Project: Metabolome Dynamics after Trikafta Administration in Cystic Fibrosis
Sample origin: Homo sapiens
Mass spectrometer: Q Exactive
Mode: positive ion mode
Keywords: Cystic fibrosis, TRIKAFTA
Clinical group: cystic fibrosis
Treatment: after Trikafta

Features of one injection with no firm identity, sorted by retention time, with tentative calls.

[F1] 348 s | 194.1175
58.065 : 31% = C3H8N+
61.926 : 5%
104.070 : 9% = C4H10NO2+ (loss of C7H6)
107.049 : 23% = C7H7O+ (loss of C4H9NO)
135.044 : 100% = C8H7O2+ (loss of C3H9N)
194.117 : 99% = precursor
Annotation: [M]+ of C11H16NO2; best candidate, uncertain: (4-carboxyphenyl)methyl-trimethylazanium, C[N+](C)(C)Cc1ccc(C(=O)O)cc1.
Ranked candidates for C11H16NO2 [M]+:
(4-carboxyphenyl)methyl-trimethylazanium, C[N+](C)(C)Cc1ccc(C(=O)O)cc1: 57%
(3-carboxyphenyl)methyl-trimethylazanium, C[N+](C)(C)Cc1cccc(C(=O)O)c1: 6%
none of these: 37%

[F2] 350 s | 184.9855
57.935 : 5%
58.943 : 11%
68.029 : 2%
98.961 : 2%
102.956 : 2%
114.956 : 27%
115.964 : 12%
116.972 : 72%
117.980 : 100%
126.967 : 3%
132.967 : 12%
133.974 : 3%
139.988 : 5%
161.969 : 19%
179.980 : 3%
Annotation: Reads as inorganic or metal-containing ion.

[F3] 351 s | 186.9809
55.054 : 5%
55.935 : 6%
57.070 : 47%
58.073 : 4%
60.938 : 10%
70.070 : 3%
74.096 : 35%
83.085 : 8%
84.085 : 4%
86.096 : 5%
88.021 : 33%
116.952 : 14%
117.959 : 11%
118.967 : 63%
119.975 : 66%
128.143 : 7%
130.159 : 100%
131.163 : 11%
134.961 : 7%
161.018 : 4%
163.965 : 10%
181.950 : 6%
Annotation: Reads as inorganic or metal-containing ion. A better scan would help confirm this.

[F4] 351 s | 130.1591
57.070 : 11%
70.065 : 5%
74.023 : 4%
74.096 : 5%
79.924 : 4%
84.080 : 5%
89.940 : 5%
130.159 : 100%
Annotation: Composition C8H20N+; not identified further.

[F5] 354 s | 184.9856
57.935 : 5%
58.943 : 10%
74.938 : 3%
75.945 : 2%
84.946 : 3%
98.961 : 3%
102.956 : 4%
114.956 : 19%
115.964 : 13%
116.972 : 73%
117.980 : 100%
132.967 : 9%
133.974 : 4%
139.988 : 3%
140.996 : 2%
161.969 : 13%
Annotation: Reads as inorganic or metal-containing ion.

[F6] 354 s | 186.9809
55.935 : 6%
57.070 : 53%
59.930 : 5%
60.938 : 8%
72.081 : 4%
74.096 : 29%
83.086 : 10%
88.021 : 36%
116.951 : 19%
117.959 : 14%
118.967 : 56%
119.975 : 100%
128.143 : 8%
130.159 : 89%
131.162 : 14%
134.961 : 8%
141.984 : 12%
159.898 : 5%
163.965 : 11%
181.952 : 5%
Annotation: Reads as inorganic or metal-containing ion. A better scan would help confirm this.

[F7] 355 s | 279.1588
57.070 : 7% = C4H9+
86.086 : 3%
121.028 : 4%
149.023 : 100% = C8H5O3+
171.035 : 2%
173.051 : 4%
201.046 : 26%
219.057 : 42%
255.881 : 3%
Annotation: Likely formula C16H22O4 ([M+H]+, ion C16H23O4+). Likely class: Benzene and substituted derivatives. A better scan would help confirm this.
Ranked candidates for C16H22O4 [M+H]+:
Dibutyl phthalate, CCCCOC(=O)c1ccccc1C(=O)OCCCC: 30%
Diisobutyl phthalate, CC(C)COC(=O)c1ccccc1C(=O)OCC(C)C: 9%
none of these: 61%

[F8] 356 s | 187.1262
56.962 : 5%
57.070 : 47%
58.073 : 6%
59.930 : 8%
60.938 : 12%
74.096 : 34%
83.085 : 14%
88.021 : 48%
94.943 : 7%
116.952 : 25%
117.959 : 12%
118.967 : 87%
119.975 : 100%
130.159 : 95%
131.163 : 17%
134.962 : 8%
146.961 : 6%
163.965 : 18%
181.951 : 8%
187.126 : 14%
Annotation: Best ion formula, uncertain: C9H19N2S+. The call may need more than this one scan.
